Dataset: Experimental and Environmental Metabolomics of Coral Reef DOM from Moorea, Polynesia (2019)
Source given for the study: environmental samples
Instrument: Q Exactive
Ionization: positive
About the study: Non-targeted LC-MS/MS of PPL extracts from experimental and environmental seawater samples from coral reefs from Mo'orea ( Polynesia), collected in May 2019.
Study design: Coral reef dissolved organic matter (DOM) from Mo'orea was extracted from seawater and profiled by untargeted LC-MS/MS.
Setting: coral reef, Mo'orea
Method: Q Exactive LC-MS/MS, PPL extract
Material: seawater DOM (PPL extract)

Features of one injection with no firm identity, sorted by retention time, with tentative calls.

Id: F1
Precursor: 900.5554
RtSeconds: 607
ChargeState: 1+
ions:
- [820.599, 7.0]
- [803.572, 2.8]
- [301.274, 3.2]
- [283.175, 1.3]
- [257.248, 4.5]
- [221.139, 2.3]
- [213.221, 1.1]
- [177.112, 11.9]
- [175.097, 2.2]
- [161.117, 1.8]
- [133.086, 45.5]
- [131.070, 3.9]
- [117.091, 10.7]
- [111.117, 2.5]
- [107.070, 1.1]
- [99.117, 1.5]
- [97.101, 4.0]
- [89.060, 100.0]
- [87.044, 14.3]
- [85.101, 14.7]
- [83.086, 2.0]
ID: [M+NH4]+ of C40H82O18S; a weak lead is CCCCCCCCCCCCOCCOCCOCCOCCOCCOCCOCCOCCOCCOCCOCCOCCOCCOCCOS(=O)(=O)O or something close to it.
Chance of each structure for C40H82O18S [M+NH4]+: CCCCCCCCCCCCOCCOCCOCCOCCOCCOCCOCCOCCOCCOCCOCCOCCOCCOCCOS(=O)(=O)O (53%) | something else (47%)
Peaks: 257.248 C16H33O2+ | 177.112 C8H17O4+ | 133.086 C6H13O3+ | 117.091 C6H13O2+ | 89.060 C4H9O2+ | 87.044 C4H7O2+ | 85.101 C6H13+

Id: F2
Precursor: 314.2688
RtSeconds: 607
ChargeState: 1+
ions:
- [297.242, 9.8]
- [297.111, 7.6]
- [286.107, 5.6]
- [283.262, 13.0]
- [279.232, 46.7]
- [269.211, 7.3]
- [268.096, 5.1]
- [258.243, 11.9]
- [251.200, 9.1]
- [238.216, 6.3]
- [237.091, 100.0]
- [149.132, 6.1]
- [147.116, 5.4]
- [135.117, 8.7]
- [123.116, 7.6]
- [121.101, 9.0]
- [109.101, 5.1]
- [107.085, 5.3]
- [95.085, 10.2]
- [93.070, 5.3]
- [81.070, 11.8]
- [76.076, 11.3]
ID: Ion C18H36NO3+, likely [M+NH4]+ of C18H32O3; structure open.

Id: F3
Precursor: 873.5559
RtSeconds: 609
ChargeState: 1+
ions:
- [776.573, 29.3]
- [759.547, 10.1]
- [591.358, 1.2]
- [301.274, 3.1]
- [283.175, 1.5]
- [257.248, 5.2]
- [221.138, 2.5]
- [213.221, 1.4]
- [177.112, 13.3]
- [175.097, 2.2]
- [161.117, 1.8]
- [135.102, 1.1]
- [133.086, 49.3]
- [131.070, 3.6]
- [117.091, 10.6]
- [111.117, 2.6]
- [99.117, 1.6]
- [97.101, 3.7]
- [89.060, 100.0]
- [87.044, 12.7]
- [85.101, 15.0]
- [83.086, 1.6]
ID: By mass alone: 133.086 C6H13O3+, 117.091 C6H13O2+, 89.060 C4H9O2+, 87.044 C4H7O2+, 85.101 C6H13+. Often a marker: 133.086 (polyethylene glycol unit), 89.060 (polyethylene glycol unit); isomers are possible.

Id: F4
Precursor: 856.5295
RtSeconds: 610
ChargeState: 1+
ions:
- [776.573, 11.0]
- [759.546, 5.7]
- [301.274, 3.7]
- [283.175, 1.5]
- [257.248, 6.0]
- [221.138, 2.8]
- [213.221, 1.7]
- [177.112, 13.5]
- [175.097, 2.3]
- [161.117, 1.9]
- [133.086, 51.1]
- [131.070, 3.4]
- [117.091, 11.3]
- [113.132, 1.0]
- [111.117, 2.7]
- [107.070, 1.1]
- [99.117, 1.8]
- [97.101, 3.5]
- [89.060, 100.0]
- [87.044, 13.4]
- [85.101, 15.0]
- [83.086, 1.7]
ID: [M+NH4]+ of C38H78O17S; a weak lead is CCCCCCCCCCCCOCCOCCOCCOCCOCCOCCOCCOCCOCCOCCOCCOCCOCCOS(=O)(=O)O or something close to it.
Chance of each structure for C38H78O17S [M+NH4]+: CCCCCCCCCCCCOCCOCCOCCOCCOCCOCCOCCOCCOCCOCCOCCOCCOCCOS(=O)(=O)O (53%) | something else (47%)
Peaks: 759.546 C38H79O14+ loss of H3NO3S | 257.248 C16H33O2+ | 177.112 C8H17O4+ | 133.086 C6H13O3+ | 117.091 C6H13O2+ | 89.060 C4H9O2+ | 87.044 C4H7O2+ | 85.101 C6H13+

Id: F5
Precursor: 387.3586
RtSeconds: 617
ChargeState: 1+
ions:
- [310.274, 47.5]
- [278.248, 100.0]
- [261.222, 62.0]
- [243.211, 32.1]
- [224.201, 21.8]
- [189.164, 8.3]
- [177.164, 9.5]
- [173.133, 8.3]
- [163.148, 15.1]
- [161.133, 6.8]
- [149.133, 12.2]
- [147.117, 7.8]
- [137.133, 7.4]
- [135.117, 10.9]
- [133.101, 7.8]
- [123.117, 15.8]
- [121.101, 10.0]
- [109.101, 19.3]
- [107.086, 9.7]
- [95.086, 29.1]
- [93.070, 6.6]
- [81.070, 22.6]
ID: Tentative formulas, best first: C22H47N2O3+ 0.12. By mass alone: 173.133 C13H17+, 163.148 C12H19+, 161.133 C12H17+, 149.133 C11H17+, 147.117 C11H15+, 137.133 C10H17+, 135.117 C10H15+, 133.101 C10H13+, 123.117 C9H15+, 121.101 C9H13+, 109.101 C8H13+, 107.086 C8H11+, 95.086 C7H11+, 93.070 C7H9+, 81.070 C6H9+.

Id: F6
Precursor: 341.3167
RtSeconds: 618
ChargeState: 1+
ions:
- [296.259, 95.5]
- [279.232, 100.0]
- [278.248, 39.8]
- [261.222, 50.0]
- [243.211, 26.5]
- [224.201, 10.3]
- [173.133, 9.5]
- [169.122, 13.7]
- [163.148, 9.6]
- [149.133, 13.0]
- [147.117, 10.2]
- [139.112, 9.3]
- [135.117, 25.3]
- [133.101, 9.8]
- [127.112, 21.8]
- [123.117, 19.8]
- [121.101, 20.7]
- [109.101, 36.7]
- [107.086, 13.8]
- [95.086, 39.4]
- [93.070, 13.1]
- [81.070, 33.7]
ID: Best ion formula, uncertain: C20H41N2O2+. Another ion of the same compound would help confirm this.
Peaks: 296.259 C18H34NO2+ loss of C2H7N | 278.248 C18H32NO+ loss of C2H9NO | 224.201 C14H26NO+ | 173.133 C13H17+ | 169.122 C10H17O2+ | 163.148 C12H19+ | 149.133 C11H17+ | 147.117 C11H15+ | 139.112 C9H15O+ | 135.117 C10H15+ | 133.101 C10H13+ | 127.112 C8H15O+ | 123.117 C9H15+ | 121.101 C9H13+ | 109.101 C8H13+ | 107.086 C8H11+ | 95.086 C7H11+ | 93.070 C7H9+ | 81.070 C6H9+

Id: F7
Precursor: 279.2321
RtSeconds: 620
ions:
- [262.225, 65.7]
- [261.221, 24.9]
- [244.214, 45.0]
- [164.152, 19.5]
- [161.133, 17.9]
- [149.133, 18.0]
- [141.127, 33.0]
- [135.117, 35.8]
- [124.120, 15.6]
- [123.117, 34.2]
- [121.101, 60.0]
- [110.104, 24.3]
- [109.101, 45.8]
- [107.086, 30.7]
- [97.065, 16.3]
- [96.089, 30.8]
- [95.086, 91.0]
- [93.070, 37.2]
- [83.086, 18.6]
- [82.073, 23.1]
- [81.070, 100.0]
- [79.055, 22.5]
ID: Precursor loses H2O to 261.221. By mass alone: 161.133 C12H17+, 149.133 C11H17+, 141.127 C9H17O+, 135.117 C10H15+, 123.117 C9H15+, 121.101 C9H13+, 109.101 C8H13+, 107.086 C8H11+, 97.065 C6H9O+, 95.086 C7H11+, 93.070 C7H9+, 83.086 C6H11+, 81.070 C6H9+, 79.055 C6H7+.

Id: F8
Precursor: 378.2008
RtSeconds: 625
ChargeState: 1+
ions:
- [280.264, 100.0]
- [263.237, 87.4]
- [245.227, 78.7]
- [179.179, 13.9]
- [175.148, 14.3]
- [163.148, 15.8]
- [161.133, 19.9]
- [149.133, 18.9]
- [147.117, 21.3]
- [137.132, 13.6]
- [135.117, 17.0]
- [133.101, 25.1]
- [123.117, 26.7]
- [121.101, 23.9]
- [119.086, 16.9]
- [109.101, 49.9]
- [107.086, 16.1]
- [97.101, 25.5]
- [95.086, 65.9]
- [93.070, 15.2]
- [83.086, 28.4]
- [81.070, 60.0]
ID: By mass alone: 163.148 C12H19+, 161.133 C12H17+, 149.133 C11H17+, 147.117 C11H15+, 137.132 C10H17+, 135.117 C10H15+, 133.101 C10H13+, 123.117 C9H15+, 121.101 C9H13+, 119.086 C9H11+, 109.101 C8H13+, 107.086 C8H11+, 97.101 C7H13+, 95.086 C7H11+, 93.070 C7H9+, 83.086 C6H11+, 81.070 C6H9+.

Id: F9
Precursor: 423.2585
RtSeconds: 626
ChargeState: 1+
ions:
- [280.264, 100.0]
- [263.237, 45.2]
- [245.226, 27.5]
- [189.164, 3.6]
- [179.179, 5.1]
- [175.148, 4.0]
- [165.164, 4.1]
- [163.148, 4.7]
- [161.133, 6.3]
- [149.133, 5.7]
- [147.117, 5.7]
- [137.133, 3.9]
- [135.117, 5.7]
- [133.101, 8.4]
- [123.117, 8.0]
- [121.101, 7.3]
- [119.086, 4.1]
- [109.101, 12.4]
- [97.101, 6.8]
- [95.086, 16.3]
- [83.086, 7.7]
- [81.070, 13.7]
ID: By mass alone: 161.133 C12H17+, 149.133 C11H17+, 147.117 C11H15+, 135.117 C10H15+, 133.101 C10H13+, 123.117 C9H15+, 121.101 C9H13+, 109.101 C8H13+, 97.101 C7H13+, 95.086 C7H11+, 83.086 C6H11+, 81.070 C6H9+.

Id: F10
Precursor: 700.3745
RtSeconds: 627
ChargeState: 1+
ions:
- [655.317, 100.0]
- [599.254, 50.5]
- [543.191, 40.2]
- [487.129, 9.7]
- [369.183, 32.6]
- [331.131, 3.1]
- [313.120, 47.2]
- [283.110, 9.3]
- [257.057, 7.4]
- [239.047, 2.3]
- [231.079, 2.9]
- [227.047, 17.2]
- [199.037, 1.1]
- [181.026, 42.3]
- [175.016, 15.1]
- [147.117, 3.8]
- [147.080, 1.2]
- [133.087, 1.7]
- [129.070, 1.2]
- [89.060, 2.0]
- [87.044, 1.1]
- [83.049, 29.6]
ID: Precursor loses C2H7N to 655.317. By mass alone: 83.049 C5H7O+.

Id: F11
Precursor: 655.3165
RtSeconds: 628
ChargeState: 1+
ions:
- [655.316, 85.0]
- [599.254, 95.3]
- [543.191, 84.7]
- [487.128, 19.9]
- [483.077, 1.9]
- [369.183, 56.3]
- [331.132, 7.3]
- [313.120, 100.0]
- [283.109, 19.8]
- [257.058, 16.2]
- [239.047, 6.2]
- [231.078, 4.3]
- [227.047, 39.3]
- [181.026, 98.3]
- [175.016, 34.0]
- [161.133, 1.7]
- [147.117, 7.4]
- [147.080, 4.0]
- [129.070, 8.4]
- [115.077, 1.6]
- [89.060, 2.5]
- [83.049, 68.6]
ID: Best ion formula, uncertain: C33H53O9P2+.
Chance of each structure for C33H52O9P2 [M+H]+: CC(C)(C)c1ccc(OP(=O)(O)OCC2(CO)COP(=O)(Oc3ccc(C(C)(C)C)cc3C(C)(C)C)OC2)c(C(C)(C)C)c1 (in silico) (13%) | something else (87%)
Peaks: 655.316 C33H53O9P2+ (precursor) | 599.254 C29H45O9P2+ loss of C4H8 | 543.191 C25H37O9P2+ | 487.128 C21H29O9P2+ | 369.183 C19H30O5P+ | 313.120 C15H22O5P+ | 283.109 C14H20O4P+ | 257.058 C11H14O5P+ | 239.047 C11H12O4P+ | 231.078 C10H16O4P+ | 227.047 C10H12O4P+ | 181.026 C5H10O5P+ | 175.016 C6H8O4P+ | 147.117 C11H15+ | 129.070 C10H9+ | 83.049 C5H7O+

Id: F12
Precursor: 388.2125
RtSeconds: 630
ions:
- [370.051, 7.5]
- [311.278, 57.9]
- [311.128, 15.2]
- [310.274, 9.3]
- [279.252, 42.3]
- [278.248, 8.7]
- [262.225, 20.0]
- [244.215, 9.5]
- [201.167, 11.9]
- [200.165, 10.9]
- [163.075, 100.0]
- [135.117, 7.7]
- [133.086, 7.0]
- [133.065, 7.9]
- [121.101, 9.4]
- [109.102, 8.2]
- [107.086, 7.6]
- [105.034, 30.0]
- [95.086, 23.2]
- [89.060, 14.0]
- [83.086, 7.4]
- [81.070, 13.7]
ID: Ion C22H30NO5+, likely [M+NH4]+ of C22H26O5; structure open. This scan alone may not settle the call.
Peaks: 311.128 C19H19O4+ loss of C3H11NO | 200.165 C11H22NO2+ | 163.075 C10H11O2+ | 135.117 C10H15+ | 133.065 C9H9O+ | 121.101 C9H13+ | 109.102 C8H13+ | 107.086 C8H11+ | 105.034 C7H5O+ | 95.086 C7H11+ | 83.086 C6H11+ | 81.070 C6H9+

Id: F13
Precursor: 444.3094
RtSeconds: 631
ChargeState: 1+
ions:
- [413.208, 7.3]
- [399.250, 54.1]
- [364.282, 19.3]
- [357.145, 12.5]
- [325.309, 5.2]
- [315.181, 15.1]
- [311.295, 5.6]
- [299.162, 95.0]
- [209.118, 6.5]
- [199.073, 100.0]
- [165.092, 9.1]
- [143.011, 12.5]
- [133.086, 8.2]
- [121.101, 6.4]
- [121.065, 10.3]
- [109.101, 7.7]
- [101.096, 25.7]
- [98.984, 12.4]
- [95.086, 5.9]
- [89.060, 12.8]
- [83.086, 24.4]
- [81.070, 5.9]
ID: Ion C20H47NO7P+, likely [M+NH4]+ of C20H43O7P; structure open.
Chance of each structure for C20H43O7P [M+NH4]+: CCCCCCOCCOP(=O)(OCCOCCCC)OCCOCCCC (in silico) (10%) | something else (90%)
Peaks: 399.250 C18H40O7P+ loss of C2H7N | 299.162 C12H28O6P+ | 209.118 C12H17O3+ | 199.073 C6H16O5P+ | 165.092 C10H13O2+ | 143.011 C2H8O5P+ | 133.086 C6H13O3+ | 121.101 C9H13+ | 121.065 C8H9O+ | 109.101 C8H13+ | 101.096 C6H13O+ | 98.984 H4O4P+ | 95.086 C7H11+ | 89.060 C4H9O2+ | 83.086 C6H11+ | 81.070 C6H9+

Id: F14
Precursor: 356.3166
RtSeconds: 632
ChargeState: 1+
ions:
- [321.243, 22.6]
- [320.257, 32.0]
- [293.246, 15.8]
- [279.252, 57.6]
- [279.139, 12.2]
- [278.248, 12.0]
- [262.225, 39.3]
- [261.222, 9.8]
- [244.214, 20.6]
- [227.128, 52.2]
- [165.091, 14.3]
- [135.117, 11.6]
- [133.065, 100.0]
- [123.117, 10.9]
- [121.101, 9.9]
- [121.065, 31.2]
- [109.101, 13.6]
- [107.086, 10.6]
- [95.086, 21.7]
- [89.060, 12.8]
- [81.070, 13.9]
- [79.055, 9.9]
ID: Best ion formula, uncertain: C21H42NO3+. This scan alone may not settle the call.
Peaks: 278.248 C18H32NO+ loss of C3H10O2 | 261.222 C18H29O+ loss of C3H13NO2 | 165.091 C10H13O2+ | 135.117 C10H15+ | 133.065 C9H9O+ | 123.117 C9H15+ | 121.101 C9H13+ | 121.065 C8H9O+ | 109.101 C8H13+ | 107.086 C8H11+ | 95.086 C7H11+ | 81.070 C6H9+ | 79.055 C6H7+

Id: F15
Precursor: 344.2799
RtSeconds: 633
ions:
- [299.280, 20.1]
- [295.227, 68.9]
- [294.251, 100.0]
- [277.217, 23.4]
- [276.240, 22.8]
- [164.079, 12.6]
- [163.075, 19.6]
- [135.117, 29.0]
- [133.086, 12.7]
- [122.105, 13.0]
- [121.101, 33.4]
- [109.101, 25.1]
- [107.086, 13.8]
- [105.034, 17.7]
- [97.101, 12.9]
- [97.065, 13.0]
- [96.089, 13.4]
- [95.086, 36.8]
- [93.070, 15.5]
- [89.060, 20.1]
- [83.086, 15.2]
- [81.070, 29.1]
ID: Ion C19H38NO4+, likely [M+NH4]+ of C19H34O4; structure open.
Peaks: 295.227 C18H31O3+ loss of CH7NO | 277.217 C18H29O2+ loss of CH9NO2 | 163.075 C10H11O2+ | 135.117 C10H15+ | 121.101 C9H13+ | 109.101 C8H13+ | 107.086 C8H11+ | 105.034 C7H5O+ | 97.101 C7H13+ | 97.065 C6H9O+ | 95.086 C7H11+ | 93.070 C7H9+ | 83.086 C6H11+ | 81.070 C6H9+
